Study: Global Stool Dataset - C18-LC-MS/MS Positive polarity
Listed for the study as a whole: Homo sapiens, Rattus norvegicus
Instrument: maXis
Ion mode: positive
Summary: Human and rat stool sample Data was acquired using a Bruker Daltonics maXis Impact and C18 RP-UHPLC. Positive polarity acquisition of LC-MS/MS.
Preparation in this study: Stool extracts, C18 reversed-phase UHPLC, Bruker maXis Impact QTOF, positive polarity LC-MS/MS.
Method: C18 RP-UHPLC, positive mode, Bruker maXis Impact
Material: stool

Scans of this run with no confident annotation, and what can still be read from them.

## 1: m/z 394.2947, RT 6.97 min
Major [50-100%]: 392.2886 / 376.2826 [C23H38NO3+ (loss of H2O)] / 358.2729 [C23H36NO2+ (loss of 2 H2O)]
Moderate [15-50%]: 394.2929 [C23H40NO4+ precursor] / 377.2869 / 374.2792 / 359.2746 / 330.2783 [C22H36NO+ (loss of CH2O2 + H2O)]
Minor [0-15%]: 378.3011 / 375.2768 / 356.2701 / 351.1683 / 312.2726 / 272.1298 / 211.1448 / 171.1465 / 164.0650 / 159.1141 / 145.0999 [C11H13+] / 114.0639 / 108.0824 / 107.0818
Result: Best ion formula, uncertain: C23H40NO4+. (p = 0.80)

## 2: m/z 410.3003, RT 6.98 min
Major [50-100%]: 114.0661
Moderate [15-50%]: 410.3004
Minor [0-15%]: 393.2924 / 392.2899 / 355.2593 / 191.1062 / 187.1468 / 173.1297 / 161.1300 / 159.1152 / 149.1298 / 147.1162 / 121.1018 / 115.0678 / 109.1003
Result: Mass differences fit H2O to 392.2899. Tentative formulas, best first: C22H40N3O4+ (score 0.68, explains 59%). If right, neutral C22H39N3O4, [M+H]+. Assuming C22H40N3O4+: assigned ions: 392.2899 C22H38N3O3+, 355.2593 C19H35N2O4+, 191.1062 C12H15O2+, 187.1468 C14H19+, 147.1162 C11H15+, 121.1018 C9H13+, 114.0661 C4H8N3O+, 109.1003 C8H13+.

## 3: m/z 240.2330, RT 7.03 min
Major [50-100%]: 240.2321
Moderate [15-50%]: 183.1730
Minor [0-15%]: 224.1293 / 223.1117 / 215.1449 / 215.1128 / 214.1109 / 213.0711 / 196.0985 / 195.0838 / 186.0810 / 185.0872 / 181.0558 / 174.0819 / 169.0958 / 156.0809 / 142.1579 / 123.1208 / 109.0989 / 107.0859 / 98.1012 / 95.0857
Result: Small ions: 142.1579 C9H20N+, 95.0857 C7H11+.

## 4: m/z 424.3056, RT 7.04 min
Major [50-100%]: 371.2573 [C24H35O3+ (loss of 2 H2O + NH3)]
Moderate [15-50%]: 372.2615 / 355.2623 / 353.2468 [C24H33O2+ (loss of H9NO3)] / 335.2360 [C24H31O+ (loss of H11NO4)]
Minor [0-15%]: 409.2000 / 373.2702 / 354.2481 / 336.2388 / 261.1850 [C17H25O2+] / 259.1663 / 247.1674 [C16H23O2+] / 245.1530 / 229.1619 / 225.1611 / 211.1463 [C16H19+] / 199.1480 [C15H19+] / 159.1160 [C12H15+] / 147.1156 [C11H15+] / 145.1014 [C11H13+] / 133.1021 / 121.0991
Result: [M+NH4]+ of C24H38O5; probably 3-Dehydrocholic acid, CC(CCC(=O)O)C1CCC2C3C(O)CC4CC(=O)CCC4(C)C3CC(O)C12C or a near isomer. Likely class: Steroids and steroid derivatives. (p = 0.84).
Possible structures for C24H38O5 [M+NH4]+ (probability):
- 3-Dehydrocholic acid, CC(CCC(=O)O)C1CCC2C3C(O)CC4CC(=O)CCC4(C)C3CC(O)C12C 0.37
- none of these 0.63

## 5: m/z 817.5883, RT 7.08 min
Major [50-100%]: 374.2786 [C24H38O3+•] / 373.2769 / 356.2688 [C24H36O2+•] / 355.2682
Moderate [15-50%]: 357.2695 / 355.8849 / 337.2528 [C24H33O+]
Minor [0-15%]: 391.2842 [C24H39O4+] / 375.2797 / 373.9088 / 338.2557 / 319.2418 [C24H31+] / 259.1690 [C17H23O2+] / 247.1685 [C16H23O2+] / 245.1536 [C16H21O2+] / 241.1945 [C18H25+] / 227.1785 [C17H23+] / 213.1634 [C16H21+] / 159.1164 [C12H15+]
Result: Ion formula C48H81O10+; adduct and structure open. Likely class: Steroids and steroid derivatives. (p = 1.00).
Possible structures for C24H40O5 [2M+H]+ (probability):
- cholic acid, CC(CCC(=O)O)C1CCC2C3C(O)CC4CC(O)CCC4(C)C3CC(O)C12C 0.30
- none of these 0.70

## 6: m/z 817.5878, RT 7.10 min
Major [50-100%]: 374.2787 [C24H38O3+•] / 373.2770 / 356.2689 [C24H36O2+•] / 355.2682
Moderate [15-50%]: 357.2696 / 355.8866 / 337.2531 [C24H33O+] / 245.1535 [C16H21O2+]
Minor [0-15%]: 391.2844 [C24H39O4+] / 375.2799 / 373.9093 / 338.2555 / 319.2417 [C24H31+] / 261.1842 [C17H25O2+] / 259.1685 [C17H23O2+] / 247.1684 [C16H23O2+] / 241.1949 [C18H25+] / 213.1634 [C16H21+] / 159.1164 [C12H15+]
Result: Ion formula C48H81O10+; adduct and structure open. Likely class: Steroids and steroid derivatives. (p = 1.00).
Possible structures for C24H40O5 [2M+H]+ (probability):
- cholic acid, CC(CCC(=O)O)C1CCC2C3C(O)CC4CC(O)CCC4(C)C3CC(O)C12C 0.30
- none of these 0.70

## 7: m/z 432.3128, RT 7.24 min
Major [50-100%]: 414.3051 / 413.3043
Moderate [15-50%]: 355.2635 [C24H35O2+ (loss of C2H7NO2)] / 255.2086 [C19H27+] / 254.2018 [C19H26+•] / 239.1780 [C18H23+] / 227.1790 [C17H23+] / 215.1779 [C16H23+] / 213.1630 [C16H21+] / 201.1625 [C15H21+] / 199.1471 [C15H19+] / 187.1460 / 173.1317 [C13H17+] / 171.1149 / 161.1315 [C12H17+] / 159.1171 [C12H15+] / 147.1166 [C11H15+] / 145.1001 [C11H13+] / 131.0840
Minor [0-15%]: 253.1927 [C19H25+] / 241.1936 [C18H25+] / 119.0850 [C9H11+]
Result: Best ion formula, uncertain: C26H42NO4+. This ion alone may not settle the call. (p = 0.75)

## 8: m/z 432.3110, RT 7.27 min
Major [50-100%]: 414.3047 / 413.3039 / 355.2626 [C24H35O2+ (loss of C2H7NO2)] / 201.1621 [C15H21+] / 199.1482 [C15H19+] / 159.1166 [C12H15+]
Moderate [15-50%]: 399.3271 / 321.2575 [C24H33+] / 255.2092 [C19H27+] / 254.2016 [C19H26+•] / 227.1794 [C17H23+] / 215.1800 [C16H23+] / 213.1640 [C16H21+] / 185.1313 [C14H17+] / 175.1470 [C13H19+] / 173.1321 [C13H17+] / 161.1318 [C12H17+] / 147.1166 [C11H15+] / 145.1003 [C11H13+] / 133.1006 [C10H13+] / 131.0846 [C10H11+] / 121.1009 [C9H13+]
Result: Best ion formula, uncertain: C26H42NO4+. This ion alone may not settle the call. (p = 0.88)

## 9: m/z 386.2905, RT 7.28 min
Major [50-100%]: 386.2900 [C21H40NO5+ precursor]
Moderate [15-50%]: 183.1737 [C12H23O+] / 165.1633 [C12H21+] / 109.1010 [C8H13+] / 95.0854 [C7H11+]
Minor [0-15%]: 327.2146 [C18H31O5+ (loss of C3H9N)] / 189.1643 [C14H21+] / 184.1771 / 166.1661 / 145.0497 [C6H9O4+] / 144.1014 [C7H14NO2+] / 129.0780 / 123.1167 [C9H15+] / 110.1045 / 97.1012 [C7H13+] / 96.0895
Result: C21H40NO5+; most likely C21H39NO5 as [M+H]+. No structure assigned. (p = 0.83)

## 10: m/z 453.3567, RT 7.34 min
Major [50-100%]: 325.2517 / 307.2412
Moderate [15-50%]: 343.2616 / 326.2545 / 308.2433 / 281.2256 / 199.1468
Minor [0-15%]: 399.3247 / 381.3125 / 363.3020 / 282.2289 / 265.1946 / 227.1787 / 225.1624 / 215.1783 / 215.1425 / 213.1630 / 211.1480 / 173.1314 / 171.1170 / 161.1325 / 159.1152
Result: Ion formula C27H49O5+; adduct and structure open. Much of the strong signal is not assigned to this ion.

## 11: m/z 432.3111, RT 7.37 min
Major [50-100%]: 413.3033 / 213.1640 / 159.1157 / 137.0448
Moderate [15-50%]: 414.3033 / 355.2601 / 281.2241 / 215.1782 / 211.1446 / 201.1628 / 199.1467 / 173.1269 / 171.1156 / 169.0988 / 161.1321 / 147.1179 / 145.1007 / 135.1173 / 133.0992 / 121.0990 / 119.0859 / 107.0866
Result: Small ions: 161.1321 C12H17+, 159.1157 C12H15+, 145.1007 C11H13+, 135.1173 C10H15+, 119.0859 C9H11+.

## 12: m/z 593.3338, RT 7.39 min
Major [50-100%]: 180.1021 [C10H14NO2+]
Moderate [15-50%]: 303.1703 [C17H23N2O3+]
Minor [0-15%]: 468.2479 [C26H34N3O5+] / 344.1707 / 343.1648 [C19H23N2O4+] / 304.1729 / 181.1046 / 124.0756 [C7H10NO+]
Result: Tentatively Urobilinogen, CCC1=C(C)C(Cc2[nH]c(Cc3[nH]c(CC4NC(=O)C(C)=C4CC)c(C)c3CCC(=O)O)c(CCC(=O)O)c2C)NC1=O (C33H44N4O6, [M+H]+). Likely class: Tetrapyrroles and derivatives. (p = 0.65).
Possible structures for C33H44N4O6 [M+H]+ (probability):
- Urobilinogen, CCC1=C(C)C(Cc2[nH]c(Cc3[nH]c(CC4NC(=O)C(C)=C4CC)c(C)c3CCC(=O)O)c(CCC(=O)O)c2C)NC1=O 0.65
- CCC1=C(C)C(Cc2[nH]c(Cc3[nH]c(CC4NC(=O)C(CC)=C4C)c(C)c3CCC(=O)O)c(CCC(=O)O)c2C)NC1=O 0.06
- none of these 0.29

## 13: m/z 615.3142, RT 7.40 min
Major [50-100%]: 313.1512 / 202.0824
Moderate [15-50%]: 615.3149 [C33H44N4NaO6+ precursor] / 325.1515
Minor [0-15%]: 613.2964 / 490.2313 / 367.1614 / 326.1553 / 323.1691 / 323.1349 / 314.1561 / 311.1336 / 203.0885 / 190.0811 [C6H12N3O4+] / 182.0815 [C9H12NO3+] / 146.0572 [C7H9NNaO+]
Result: Likely Urobilinogen, CCC1=C(C)C(Cc2[nH]c(Cc3[nH]c(CC4NC(=O)C(C)=C4CC)c(C)c3CCC(=O)O)c(CCC(=O)O)c2C)NC1=O (C33H44N4O6, [M+Na]+). Likely class: Tetrapyrroles and derivatives. (p = 0.71).
Possible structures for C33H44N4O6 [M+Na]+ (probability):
- Urobilinogen, CCC1=C(C)C(Cc2[nH]c(Cc3[nH]c(CC4NC(=O)C(C)=C4CC)c(C)c3CCC(=O)O)c(CCC(=O)O)c2C)NC1=O 0.71
- CCC1=C(C)C(Cc2[nH]c(Cc3[nH]c(CC4NC(=O)C(CC)=C4C)c(C)c3CCC(=O)O)c(CCC(=O)O)c2C)NC1=O 0.08
- none of these 0.21

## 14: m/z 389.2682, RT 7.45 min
Major [50-100%]: 389.2678 [C24H37O4+ precursor] / 355.2628
Moderate [15-50%]: 371.2558 [C24H35O3+ (loss of H2O)] / 356.2672 / 353.2471 [C24H33O2+ (loss of 2 H2O)] / 199.1477 [C15H19+] / 185.1319 [C14H17+] / 175.1106 [C12H15O+] / 173.1316 [C13H17+] / 161.1322 [C12H17+] / 159.1167 [C12H15+] / 157.1004 [C12H13+] / 147.1158 [C11H15+] / 145.1008 [C11H13+] / 143.0862 [C11H11+] / 135.1161 [C10H15+] / 133.1006 [C10H13+] / 105.0694 [C8H9+]
Minor [0-15%]: 261.1851 [C17H25O2+] / 213.1639 [C16H21+] / 177.1258 [C12H17O+] / 107.0853 [C8H11+]
Result: Ion formula C24H37O4+; adduct and structure open. Likely class: Steroids and steroid derivatives. (p = 1.00)

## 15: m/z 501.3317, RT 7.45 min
Major [50-100%]: 501.3318 [C29H45N2O5+ precursor]
Moderate [15-50%]: 483.3220 [C29H43N2O4+ (loss of H2O)] / 465.3088 [C29H41N2O3+ (loss of 2 H2O)]
Minor [0-15%]: 485.3306 / 484.3241 / 483.4185 / 467.3130 / 466.3107 / 447.2974 [C29H39N2O2+ (loss of 3 H2O)] / 441.3062 / 424.3026 / 423.2977 [C27H39N2O2+ (loss of C2H6O3)] / 405.2890 [C27H37N2O+ (loss of C2H8O4)] / 387.2792 [C27H35N2+] / 351.2310 [C24H31O2+] / 327.2291 / 209.1346 / 207.1187 / 183.1164 [C14H15+] / 180.1014 [C10H14NO2+] / 151.0861 [C8H11N2O+] / 138.0782
Result: C29H45N2O5+; most likely C29H44N2O5 as [M+H]+. No structure assigned. Likely class: Steroids and steroid derivatives. (p = 0.74)

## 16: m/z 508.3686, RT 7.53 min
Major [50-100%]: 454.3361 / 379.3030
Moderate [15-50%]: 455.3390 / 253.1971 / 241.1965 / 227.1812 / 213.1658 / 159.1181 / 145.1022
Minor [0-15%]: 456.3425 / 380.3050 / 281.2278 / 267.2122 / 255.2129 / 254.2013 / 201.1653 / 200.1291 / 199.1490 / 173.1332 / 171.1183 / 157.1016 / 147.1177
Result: Mass differences fit 3 H2O to 454.3361. Small ions: 157.1016 C12H13+.

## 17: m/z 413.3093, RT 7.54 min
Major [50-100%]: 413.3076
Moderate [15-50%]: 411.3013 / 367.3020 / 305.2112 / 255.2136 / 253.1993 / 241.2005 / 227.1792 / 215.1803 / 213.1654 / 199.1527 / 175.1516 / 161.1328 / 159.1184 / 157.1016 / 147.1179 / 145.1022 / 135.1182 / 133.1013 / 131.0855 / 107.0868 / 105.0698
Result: Mass differences fit CH2O2 to 367.3020. Small ions: 161.1328 C12H17+, 157.1016 C12H13+, 133.1013 C10H13+, 131.0855 C10H11+, 105.0698 C8H9+.

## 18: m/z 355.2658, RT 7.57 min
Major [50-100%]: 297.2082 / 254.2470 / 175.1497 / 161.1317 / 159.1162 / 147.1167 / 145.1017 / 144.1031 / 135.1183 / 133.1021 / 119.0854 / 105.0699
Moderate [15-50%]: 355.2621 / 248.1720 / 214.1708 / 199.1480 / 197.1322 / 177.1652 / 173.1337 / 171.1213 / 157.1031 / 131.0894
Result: Small ions: 147.1167 C11H15+, 145.1017 C11H13+, 119.0854 C9H11+, 105.0699 C8H9+.

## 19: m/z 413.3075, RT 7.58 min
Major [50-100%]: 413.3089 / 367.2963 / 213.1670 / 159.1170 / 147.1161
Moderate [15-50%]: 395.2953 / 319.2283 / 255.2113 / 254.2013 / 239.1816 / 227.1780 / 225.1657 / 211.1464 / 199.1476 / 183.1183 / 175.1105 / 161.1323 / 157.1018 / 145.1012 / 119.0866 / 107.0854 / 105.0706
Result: Mass differences fit H2O to 395.2953. Tentative formulas, best first: C24H45O3S+ (score 0.78, explains 76%). Assuming C24H45O3S+: fragments: 395.2953 C24H43O2S+, 319.2283 C17H35O3S+, 239.1816 C15H27S+, 227.1780 C17H23+, 225.1657 C14H25S+, 213.1670 C13H25S+, 211.1464 C16H19+, 199.1476 C15H19+, 175.1105 C12H15O+, 161.1323 C12H17+, 159.1170 C12H15+, 157.1018 C12H13+, 147.1161 C11H15+, 145.1012 C11H13+, 107.0854 C8H11+, 105.0706 C8H9+.

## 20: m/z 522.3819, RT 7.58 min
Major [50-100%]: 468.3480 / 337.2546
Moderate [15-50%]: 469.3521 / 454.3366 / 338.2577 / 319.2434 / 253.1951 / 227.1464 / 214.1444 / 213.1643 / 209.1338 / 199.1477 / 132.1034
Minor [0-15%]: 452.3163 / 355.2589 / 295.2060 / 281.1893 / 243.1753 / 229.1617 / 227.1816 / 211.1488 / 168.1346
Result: Mass differences fit 3 H2O to 468.3480.

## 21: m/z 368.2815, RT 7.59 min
Major [50-100%]: 368.2807 [C21H38NO4+ precursor]
Moderate [15-50%]: 189.1637 [C14H21+] / 144.1017 [C7H14NO2+] / 133.1011 [C10H13+]
Minor [0-15%]: 309.2086 / 225.1126 [C12H17O4+] / 213.1088 / 165.1649 / 163.1500 / 157.0494 [C7H9O4+] / 149.1337 / 147.1173 [C11H15+] / 145.0999 [C11H13+] / 137.0972 / 123.1199 / 123.0805 [C8H11O+] / 119.0849 [C9H11+] / 109.1018 [C8H13+] / 107.0850 [C8H11+] / 105.0688 [C8H9+] / 93.0728 / 91.0543 [C7H7+]
Result: Best ion formula, uncertain: C21H38NO4+. A better scan would help confirm this. (p = 0.89)

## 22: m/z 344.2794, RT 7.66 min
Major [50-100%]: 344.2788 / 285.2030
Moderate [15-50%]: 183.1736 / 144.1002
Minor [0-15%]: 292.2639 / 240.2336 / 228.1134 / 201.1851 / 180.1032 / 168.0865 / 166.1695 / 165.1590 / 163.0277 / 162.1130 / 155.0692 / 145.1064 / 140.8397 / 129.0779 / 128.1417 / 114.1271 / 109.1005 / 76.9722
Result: Best ion formula, uncertain: C19H38NO4+. A better scan would help confirm this.
